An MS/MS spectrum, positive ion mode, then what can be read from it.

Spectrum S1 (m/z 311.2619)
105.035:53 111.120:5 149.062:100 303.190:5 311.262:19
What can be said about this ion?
Best ion formula, uncertain: C19H35O3+. This ion alone may not settle the call. Some main peaks are unassigned, so the spectrum may be mixed. Retention 7.7 min.

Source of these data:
Sample origin: Homo sapiens
Instrument: maXis
Preparation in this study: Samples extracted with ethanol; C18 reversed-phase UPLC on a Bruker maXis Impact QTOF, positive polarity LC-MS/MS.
Material: feces
Method: C18 RP-UPLC maXis Impact positive mode
Clinical group: healthy late preterm infant
